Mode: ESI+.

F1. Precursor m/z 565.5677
peakList = [(281.2956,12,"C18H37N2+"),(282.2795,100,"C18H36NO+"),(283.2831,18),(299.3056,21,"C18H39N2O+"),(300.3087,6),(309.3253,22,"C20H41N2+"),(310.3115,91,"C20H40NO+"),(311.3155,20),(327.3380,21,"C20H43N2O+"),(565.5667,6,"precursor")]
Interpretation: Likely N-[2-(hexadecanoylamino)ethyl]octadecanamide, CCCCCCCCCCCCCCCCCC(=O)NCCNC(=O)CCCCCCCCCCCCCCC or a close isomer (C36H72N2O2, [M+H]+). Likely class: Fatty Acyls. Observed at 654 s.
Chance of each structure for C36H72N2O2 [M+H]+: N-[2-(hexadecanoylamino)ethyl]octadecanamide, CCCCCCCCCCCCCCCCCC(=O)NCCNC(=O)CCCCCCCCCCCCCCC: 73%; something else: 27%

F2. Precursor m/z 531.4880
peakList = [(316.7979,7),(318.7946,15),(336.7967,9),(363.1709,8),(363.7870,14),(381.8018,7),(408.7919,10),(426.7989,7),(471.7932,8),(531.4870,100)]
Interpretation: Composition C32H64N2NaO2+; not identified further. This ion alone may not settle the call. Observed at 655 s.

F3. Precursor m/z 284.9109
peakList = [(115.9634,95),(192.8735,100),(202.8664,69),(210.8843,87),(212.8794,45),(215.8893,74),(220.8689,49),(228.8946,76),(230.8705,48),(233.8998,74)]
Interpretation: Likely inorganic or metal-containing ion. Observed at 671 s.

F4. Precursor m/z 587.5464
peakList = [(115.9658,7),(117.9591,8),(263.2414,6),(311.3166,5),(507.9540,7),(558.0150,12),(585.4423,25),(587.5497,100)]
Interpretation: Tentative composition C36H72N2NaO2+. This ion alone may not settle the call. Observed at 672 s.

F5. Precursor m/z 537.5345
peakList = [(115.9650,6),(281.2959,16,"C18H37N2+"),(282.2797,100,"C18H36NO+"),(283.2842,27),(299.3051,17,"C18H39N2O+"),(300.3089,6),(318.7935,11),(336.8019,6),(363.7890,12),(408.7853,9)]
Interpretation: Tentatively N-[2-(hexadecanoylamino)ethyl]hexadecanamide, CCCCCCCCCCCCCCCC(=O)NCCNC(=O)CCCCCCCCCCCCCCC or a related isomer (C34H68N2O2, [M+H]+). Likely class: Fatty Acyls. Observed at 675 s.
Chance of each structure for C34H68N2O2 [M+H]+: N-[2-(hexadecanoylamino)ethyl]hexadecanamide, CCCCCCCCCCCCCCCC(=O)NCCNC(=O)CCCCCCCCCCCCCCC: 65%; something else: 35%

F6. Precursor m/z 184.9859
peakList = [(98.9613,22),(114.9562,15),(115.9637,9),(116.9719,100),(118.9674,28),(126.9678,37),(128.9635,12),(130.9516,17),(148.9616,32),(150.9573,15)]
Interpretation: Likely inorganic or metal-containing ion. Observed at 676 s.

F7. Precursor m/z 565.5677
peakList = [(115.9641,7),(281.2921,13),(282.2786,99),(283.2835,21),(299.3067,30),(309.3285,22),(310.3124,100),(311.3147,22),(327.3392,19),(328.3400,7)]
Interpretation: Composition C36H73N2O2+; not identified further. This scan alone may not settle the call. Observed at 683 s.

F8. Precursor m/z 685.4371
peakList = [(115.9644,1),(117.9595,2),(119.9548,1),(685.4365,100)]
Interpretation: Tentative composition C42H63NaO4P+. This scan alone may not settle the call. Observed at 688 s.

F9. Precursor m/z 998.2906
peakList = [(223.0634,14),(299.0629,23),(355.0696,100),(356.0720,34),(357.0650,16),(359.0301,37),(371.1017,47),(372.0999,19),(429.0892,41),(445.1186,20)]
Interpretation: Likely siloxane background ion. Observed at 699 s.

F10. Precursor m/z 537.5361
peakList = [(281.2954,16,"C18H37N2+"),(282.2800,100,"C18H36NO+"),(283.2837,20),(299.3060,20,"C18H39N2O+"),(300.3090,5)]
Interpretation: Tentatively N-[2-(hexadecanoylamino)ethyl]hexadecanamide, CCCCCCCCCCCCCCCC(=O)NCCNC(=O)CCCCCCCCCCCCCCC or a related isomer (C34H68N2O2, [M+H]+). Likely class: Fatty Acyls. Observed at 704 s.
Chance of each structure for C34H68N2O2 [M+H]+: N-[2-(hexadecanoylamino)ethyl]hexadecanamide, CCCCCCCCCCCCCCCC(=O)NCCNC(=O)CCCCCCCCCCCCCCC: 68%; something else: 32%

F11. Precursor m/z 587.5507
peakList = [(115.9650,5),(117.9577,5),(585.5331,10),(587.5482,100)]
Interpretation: Likely inorganic or metal-containing ion. This scan alone may not settle the call. Observed at 714 s.

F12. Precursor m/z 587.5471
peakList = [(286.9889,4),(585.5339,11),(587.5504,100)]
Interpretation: Likely inorganic or metal-containing ion. This scan alone may not settle the call. Observed at 715 s.

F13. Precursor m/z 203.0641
peakList = [(146.0813,4),(159.0951,17),(162.0393,4),(163.0336,9),(164.0369,4),(169.0762,6,"C11H9N2+ (H2S lost)"),(170.0841,12,"C11H10N2+•"),(188.0409,26,"C10H8N2S+•"),(203.0635,100,"precursor")]
Interpretation: Composition C11H11N2S+; not identified further. This scan alone may not settle the call. Observed at 730 s.
Chance of each structure for C11H10N2S [M+H]+: 1,6-dimethyl-[1,3]thiazolo[3,2-a]benzimidazole, Cc1ccc2c(c1)nc1scc(C)n12: 12%; Cc1ccc2nc3scc(C)n3c2c1 (in silico): 5%; something else: 83%

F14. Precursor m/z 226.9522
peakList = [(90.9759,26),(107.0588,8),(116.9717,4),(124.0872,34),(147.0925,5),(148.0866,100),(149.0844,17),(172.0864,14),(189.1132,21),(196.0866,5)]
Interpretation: Likely inorganic or metal-containing ion. This scan alone may not settle the call. Observed at 734 s.

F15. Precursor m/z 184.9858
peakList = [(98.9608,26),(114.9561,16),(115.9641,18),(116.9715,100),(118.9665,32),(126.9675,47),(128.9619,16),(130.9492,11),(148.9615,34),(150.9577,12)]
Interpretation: Likely inorganic or metal-containing ion. Observed at 736 s.

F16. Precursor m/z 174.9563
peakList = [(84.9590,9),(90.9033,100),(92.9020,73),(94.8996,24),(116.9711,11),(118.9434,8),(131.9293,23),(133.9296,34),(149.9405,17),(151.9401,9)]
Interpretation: Likely inorganic or metal-containing ion. Observed at 741 s.

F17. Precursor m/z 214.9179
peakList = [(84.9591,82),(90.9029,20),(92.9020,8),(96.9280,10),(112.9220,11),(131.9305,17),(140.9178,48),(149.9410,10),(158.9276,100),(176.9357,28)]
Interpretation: Likely inorganic or metal-containing ion. Observed at 744 s.

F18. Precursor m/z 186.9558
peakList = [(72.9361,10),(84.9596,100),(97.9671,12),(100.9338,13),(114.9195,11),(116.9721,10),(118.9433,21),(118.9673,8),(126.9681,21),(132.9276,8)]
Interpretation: Likely inorganic or metal-containing ion. Observed at 748 s.

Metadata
Source: Acinonyx jubatus
MS platform: maXis
Preparation in this study: Dried feces extracted with methanol-water (1:1); sulfadimethoxine internal standard; C18 reverse-phase UHPLC with Bruker maXis Impact HD, positive ESI, data-dependent MS/MS.
Sample metadata: method: C18 positive ESI maXis; health: healthy; material: feces; treatment: original diet (Special Beef)
Study: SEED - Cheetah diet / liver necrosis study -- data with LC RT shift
